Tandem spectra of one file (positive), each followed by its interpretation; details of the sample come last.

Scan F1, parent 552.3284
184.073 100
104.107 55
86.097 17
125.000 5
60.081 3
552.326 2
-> A weak lead: LPC 18:2;O2, C26H50NO9P, [M+H]+. Retention 156 s.
Annotated peaks: m/z 552.326 C26H51NO9P+ precursor; m/z 184.073 C5H15NO4P+; m/z 125.000 C2H6O4P+; m/z 104.107 C5H14NO+; m/z 86.097 C5H12N+

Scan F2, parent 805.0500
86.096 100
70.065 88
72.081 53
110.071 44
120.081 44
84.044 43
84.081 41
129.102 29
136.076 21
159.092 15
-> Small ions: 159.092 C10H11N2+, 136.076 C8H10NO+, 129.102 C6H13N2O+, 120.081 C8H10N+, 110.071 C5H8N3+, 86.096 C5H12N+, 84.081 C5H10N+, 84.044 C4H6NO+, 72.081 C4H10N+, 70.065 C4H8N+. Formula: undetermined. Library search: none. Retention 156 s.

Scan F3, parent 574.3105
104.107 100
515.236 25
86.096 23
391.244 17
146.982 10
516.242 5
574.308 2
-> A weak lead: LPC 18:2;O2, C26H50NO9P, [M+Na]+. Retention 157 s.
Annotated peaks: m/z 574.308 C26H50NNaO9P+ precursor; m/z 515.236 C23H41NaO9P+ (loss of C3H9N); m/z 391.244 C21H36NaO5+; m/z 146.982 C2H5NaO4P+; m/z 104.107 C5H14NO+; m/z 86.096 C5H12N+

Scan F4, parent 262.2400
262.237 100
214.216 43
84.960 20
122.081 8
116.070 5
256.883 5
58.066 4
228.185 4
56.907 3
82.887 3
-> Small ions: 58.066 C3H8N+. Formula: undetermined. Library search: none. Retention 158 s.

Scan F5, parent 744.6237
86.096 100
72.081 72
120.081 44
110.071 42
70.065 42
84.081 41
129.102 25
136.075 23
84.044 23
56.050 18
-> Small ions: 136.075 C8H10NO+, 129.102 C6H13N2O+, 120.081 C8H10N+, 110.071 C5H8N3+, 86.096 C5H12N+, 84.081 C5H10N+, 84.044 C4H6NO+, 72.081 C4H10N+, 70.065 C4H8N+, 56.050 C3H6N+. Formula: undetermined. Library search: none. Retention 159 s.

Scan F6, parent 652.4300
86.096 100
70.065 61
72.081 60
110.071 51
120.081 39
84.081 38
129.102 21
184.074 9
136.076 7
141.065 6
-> Small ions: 141.065 C6H9N2O2+, 136.076 C8H10NO+, 129.102 C6H13N2O+, 120.081 C8H10N+, 110.071 C5H8N3+, 86.096 C5H12N+, 84.081 C5H10N+, 72.081 C4H10N+, 70.065 C4H8N+. Tentative formulas, best first: C38H58N3O6+ 0.25. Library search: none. Retention 161 s.

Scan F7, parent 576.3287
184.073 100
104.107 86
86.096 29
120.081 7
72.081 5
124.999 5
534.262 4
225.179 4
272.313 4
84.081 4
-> Ion C28H51NO9P+, likely [M+H]+ of C28H50NO9P; structure open. Class: Glycerophospholipids. Retention 161 s.
Annotated peaks: m/z 184.073 C5H15NO4P+; m/z 124.999 C2H6O4P+; m/z 120.081 C8H10N+; m/z 104.107 C5H14NO+; m/z 86.096 C5H12N+; m/z 72.081 C4H10N+

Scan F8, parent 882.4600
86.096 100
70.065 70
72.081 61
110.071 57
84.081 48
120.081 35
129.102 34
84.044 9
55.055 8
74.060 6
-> Small ions: 129.102 C6H13N2O+, 120.081 C8H10N+, 110.071 C5H8N3+, 86.096 C5H12N+, 84.081 C5H10N+, 84.044 C4H6NO+, 74.060 C3H8NO+, 72.081 C4H10N+, 70.065 C4H8N+, 55.055 C4H7+. Formula: undetermined. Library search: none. Retention 162 s.

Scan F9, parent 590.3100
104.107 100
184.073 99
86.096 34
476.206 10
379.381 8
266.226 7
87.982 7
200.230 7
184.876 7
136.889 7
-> Tentative composition C28H49NO10P+. Retention 165 s.
Annotated peaks: m/z 184.073 C5H15NO4P+; m/z 104.107 C5H14NO+; m/z 86.096 C5H12N+

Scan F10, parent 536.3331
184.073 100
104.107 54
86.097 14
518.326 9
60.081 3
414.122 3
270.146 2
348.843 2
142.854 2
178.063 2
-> A weak lead: LPC 18:2;O, C26H50NO8P, [M+H]+. Retention 167 s.
Annotated peaks: m/z 184.073 C5H15NO4P+; m/z 104.107 C5H14NO+; m/z 86.097 C5H12N+

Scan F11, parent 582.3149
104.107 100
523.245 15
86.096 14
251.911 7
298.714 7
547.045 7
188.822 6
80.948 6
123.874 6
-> A weak lead: PC 20:3, C28H50NO8P, [M+Na]+. Retention 168 s.
Annotated peaks: m/z 104.107 C5H14NO+; m/z 86.096 C5H12N+

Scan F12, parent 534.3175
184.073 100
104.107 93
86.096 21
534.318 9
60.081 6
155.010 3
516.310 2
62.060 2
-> Probably PC 18:2, C26H48NO8P, as [M+H]+. Retention 169 s.
Annotated peaks: m/z 534.318 C26H49NO8P+ precursor; m/z 184.073 C5H15NO4P+; m/z 104.107 C5H14NO+; m/z 86.096 C5H12N+; m/z 60.081 C3H10N+

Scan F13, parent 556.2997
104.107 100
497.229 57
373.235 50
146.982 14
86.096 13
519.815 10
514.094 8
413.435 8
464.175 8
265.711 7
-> Ion C26H48NNaO8P+, likely [M+Na]+ of C26H48NO8P; structure open. Class: Glycerophospholipids. Retention 170 s.
Chance of each structure for C26H48NO8P [M+Na]+: CCCCCc1oc(CCCCCCC(=O)OCC(O)COP(=O)([O-])OCC[N+](C)(C)C)c(C)c1C (in silico) (0.12); CCCCCc1oc(CCCCCCC(=O)OC(CO)COP(=O)([O-])OCC[N+](C)(C)C)c(C)c1C (in silico) (0.05); not listed (0.83)
Annotated peaks: m/z 497.229 C23H39NaO8P+ (loss of C3H9N); m/z 146.982 C2H5NaO4P+; m/z 104.107 C5H14NO+; m/z 86.096 C5H12N+

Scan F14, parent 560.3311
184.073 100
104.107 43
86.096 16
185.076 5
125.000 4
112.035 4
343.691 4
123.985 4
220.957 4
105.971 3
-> Ion C28H51NO8P+, likely [M+H]+ of C28H50NO8P; structure open. Class: Glycerophospholipids. Retention 170 s.
Annotated peaks: m/z 184.073 C5H15NO4P+; m/z 125.000 C2H6O4P+; m/z 104.107 C5H14NO+; m/z 86.096 C5H12N+

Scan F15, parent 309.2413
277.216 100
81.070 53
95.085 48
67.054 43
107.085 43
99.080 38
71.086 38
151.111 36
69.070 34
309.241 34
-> A weak lead: FA 18:3;O methyl ester, C19H32O3, [M+H]+. Retention 175 s.
Annotated peaks: m/z 309.241 C19H33O3+ precursor; m/z 277.216 C18H29O2+ (loss of CH4O); m/z 151.111 C10H15O+; m/z 107.085 C8H11+; m/z 99.080 C6H11O+; m/z 95.085 C7H11+; m/z 81.070 C6H9+; m/z 71.086 C5H11+; m/z 69.070 C5H9+; m/z 67.054 C5H7+

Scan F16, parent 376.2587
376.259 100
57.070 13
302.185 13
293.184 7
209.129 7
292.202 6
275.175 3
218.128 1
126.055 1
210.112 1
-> Likely CC(C)(C)C(=O)Nc1cc(NC(=O)C(C)(C)C)cc(NC(=O)C(C)(C)C)c1 (C21H33N3O3, [M+H]+). Class: Benzene and substituted derivatives. Retention 185 s.
Chance of each structure for C21H33N3O3 [M+H]+: CC(C)(C)C(=O)Nc1cc(NC(=O)C(C)(C)C)cc(NC(=O)C(C)(C)C)c1 (0.75); not listed (0.25)
Annotated peaks: m/z 376.259 C21H34N3O3+ precursor; m/z 302.185 C17H24N3O2+ (loss of C4H10O); m/z 292.202 C16H26N3O2+ (loss of C5H8O); m/z 275.175 C16H23N2O2+; m/z 218.128 C12H16N3O+; m/z 210.112 C11H16NO3+; m/z 209.129 C11H17N2O2+; m/z 126.055 C6H8NO2+; m/z 57.070 C4H9+

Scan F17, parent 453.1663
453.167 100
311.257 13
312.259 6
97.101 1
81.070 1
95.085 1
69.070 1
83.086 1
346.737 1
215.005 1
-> Small ions: 97.101 C7H13+, 95.085 C7H11+, 83.086 C6H11+, 81.070 C6H9+, 69.070 C5H9+. Formula: undetermined. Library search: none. Retention 190 s.

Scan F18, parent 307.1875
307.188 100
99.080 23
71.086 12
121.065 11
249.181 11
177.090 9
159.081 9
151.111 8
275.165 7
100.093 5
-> Small ions: 99.080 C6H11O+, 71.086 C5H11+. Formula: undetermined. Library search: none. Retention 191 s.

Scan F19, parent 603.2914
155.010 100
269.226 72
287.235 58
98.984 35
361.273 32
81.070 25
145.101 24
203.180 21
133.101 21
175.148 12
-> Tentative composition C29H48O11P+. Retention 198 s.
Annotated peaks: m/z 361.273 C23H37O3+; m/z 269.226 C20H29+; m/z 203.180 C15H23+; m/z 175.148 C13H19+; m/z 155.010 C3H8O5P+; m/z 145.101 C11H13+; m/z 133.101 C10H13+; m/z 98.984 H4O4P+; m/z 81.070 C6H9+

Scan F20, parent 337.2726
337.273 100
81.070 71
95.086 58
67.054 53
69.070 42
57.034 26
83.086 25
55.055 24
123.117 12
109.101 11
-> Probably MG 18:2, C21H38O4, as [M+H-H2O]+. Retention 199 s.
Annotated peaks: m/z 337.273 C21H37O3+ precursor; m/z 123.117 C9H15+; m/z 109.101 C8H13+; m/z 95.086 C7H11+; m/z 83.086 C6H11+; m/z 81.070 C6H9+; m/z 69.070 C5H9+; m/z 67.054 C5H7+; m/z 57.034 C3H5O+; m/z 55.055 C4H7+

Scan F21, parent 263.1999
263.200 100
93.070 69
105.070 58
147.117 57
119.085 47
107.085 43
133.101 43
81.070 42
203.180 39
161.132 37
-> Probably FA 17:3;O, C17H28O3, as [M+H-H2O]+. Retention 200 s.
Annotated peaks: m/z 263.200 C17H27O2+ precursor; m/z 203.180 C15H23+ (loss of C2H4O2); m/z 161.132 C12H17+; m/z 147.117 C11H15+; m/z 133.101 C10H13+; m/z 119.085 C9H11+; m/z 107.085 C8H11+; m/z 105.070 C8H9+; m/z 93.070 C7H9+; m/z 81.070 C6H9+

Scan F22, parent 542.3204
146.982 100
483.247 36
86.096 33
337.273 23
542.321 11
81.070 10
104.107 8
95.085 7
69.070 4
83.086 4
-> Probably LPC 18:2, C26H50NO7P, as [M+Na]+. Retention 202 s.
Annotated peaks: m/z 542.321 C26H50NNaO7P+ precursor; m/z 483.247 C23H41NaO7P+ (loss of C3H9N); m/z 337.273 C21H37O3+; m/z 146.982 C2H5NaO4P+; m/z 104.107 C5H14NO+; m/z 95.085 C7H11+; m/z 86.096 C5H12N+; m/z 81.070 C6H9+; m/z 69.070 C5H9+

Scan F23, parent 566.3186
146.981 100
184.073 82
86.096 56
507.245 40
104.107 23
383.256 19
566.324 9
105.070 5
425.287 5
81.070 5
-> Neutral losses: C3H9N to 507.245. Small ions: 105.070 C8H9+, 104.107 C5H14NO+, 86.096 C5H12N+, 81.070 C6H9+. Formula: undetermined. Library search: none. Retention 203 s.

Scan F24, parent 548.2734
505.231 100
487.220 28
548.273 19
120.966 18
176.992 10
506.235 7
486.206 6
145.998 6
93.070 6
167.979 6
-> Probably LPE 22:6, C27H44NO7P, as [M+Na]+. Retention 205 s.
Annotated peaks: m/z 548.273 C27H44NNaO7P+ precursor; m/z 505.231 C25H39NaO7P+ (loss of C2H5N); m/z 487.220 C25H37NaO6P+ (loss of C2H7NO); m/z 176.992 C3H7NaO5P+; m/z 145.998 C2H6NNaO3P+; m/z 93.070 C7H9+

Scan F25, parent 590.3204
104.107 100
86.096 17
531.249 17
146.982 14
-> A weak lead: LPC 22:6, C30H50NO7P, [M+Na]+. Retention 207 s.
Annotated peaks: m/z 531.249 C27H41NaO7P+ (loss of C3H9N); m/z 146.982 C2H5NaO4P+; m/z 104.107 C5H14NO+; m/z 86.096 C5H12N+

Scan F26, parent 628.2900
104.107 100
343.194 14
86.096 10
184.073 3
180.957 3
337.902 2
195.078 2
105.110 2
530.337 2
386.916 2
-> Small ions: 104.107 C5H14NO+, 86.096 C5H12N+. Formula: undetermined. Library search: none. Retention 207 s.

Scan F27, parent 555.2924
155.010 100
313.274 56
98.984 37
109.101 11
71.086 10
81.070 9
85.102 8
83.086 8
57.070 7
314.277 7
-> A weak lead: LPI 16:0, C25H49O12P, [M+H-H2O]+. Retention 208 s.
Annotated peaks: m/z 313.274 C19H37O3+; m/z 155.010 C3H8O5P+; m/z 109.101 C8H13+; m/z 98.984 H4O4P+; m/z 85.102 C6H13+; m/z 83.086 C6H11+; m/z 81.070 C6H9+; m/z 71.086 C5H11+; m/z 57.070 C4H9+

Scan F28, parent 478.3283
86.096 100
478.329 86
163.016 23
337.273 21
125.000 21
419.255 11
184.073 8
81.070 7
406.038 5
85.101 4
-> Probably LPC 16:0, C24H50NO7P, as [M+H-H2O]+. Retention 212 s.
Annotated peaks: m/z 478.329 C24H49NO6P+ precursor; m/z 419.255 C21H40O6P+ (loss of C3H9N); m/z 337.273 C21H37O3+; m/z 184.073 C5H15NO4P+; m/z 163.016 C5H8O4P+; m/z 125.000 C2H6O4P+; m/z 86.096 C5H12N+; m/z 85.101 C6H13+; m/z 81.070 C6H9+

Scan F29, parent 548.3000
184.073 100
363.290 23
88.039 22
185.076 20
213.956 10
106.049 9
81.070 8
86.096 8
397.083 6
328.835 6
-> A weak lead: LPS 20:3, C26H46NO9P, [M+H]+. Retention 214 s.
Annotated peaks: m/z 363.290 C23H39O3+; m/z 184.073 C5H15NO4P+; m/z 106.049 C3H8NO3+; m/z 88.039 C3H6NO2+; m/z 86.096 C5H12N+; m/z 81.070 C6H9+

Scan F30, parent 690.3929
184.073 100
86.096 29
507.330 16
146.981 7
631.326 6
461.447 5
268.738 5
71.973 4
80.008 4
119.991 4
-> Small ions: 86.096 C5H12N+. Tentative formulas, best first: C32H62NNaO11P+ 0.44. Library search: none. Retention 215 s.

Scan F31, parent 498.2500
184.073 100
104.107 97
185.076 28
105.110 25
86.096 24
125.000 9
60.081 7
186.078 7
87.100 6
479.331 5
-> Small ions: 104.107 C5H14NO+, 86.096 C5H12N+, 60.081 C3H10N+. Formula: undetermined. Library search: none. Retention 216 s.

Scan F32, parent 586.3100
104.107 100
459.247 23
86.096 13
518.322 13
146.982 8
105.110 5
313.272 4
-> Small ions: 104.107 C5H14NO+, 86.096 C5H12N+. Formula: undetermined. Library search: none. Retention 218 s.

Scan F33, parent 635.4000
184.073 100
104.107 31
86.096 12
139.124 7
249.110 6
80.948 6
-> Small ions: 104.107 C5H14NO+, 86.096 C5H12N+. Formula: undetermined. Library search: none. Retention 220 s.

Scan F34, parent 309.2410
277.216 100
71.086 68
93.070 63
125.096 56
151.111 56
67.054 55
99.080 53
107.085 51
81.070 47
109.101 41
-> A weak lead: FA 18:3;O methyl ester, C19H32O3, [M+H]+. Retention 222 s.
Annotated peaks: m/z 277.216 C18H29O2+ (loss of CH4O); m/z 151.111 C10H15O+; m/z 125.096 C8H13O+; m/z 109.101 C8H13+; m/z 107.085 C8H11+; m/z 99.080 C6H11O+; m/z 93.070 C7H9+; m/z 81.070 C6H9+; m/z 71.086 C5H11+; m/z 67.054 C5H7+

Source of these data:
Mass spectrometer: Q Exactive
Run type: blank
Title: ABX 3D Mouse Plates 22-28
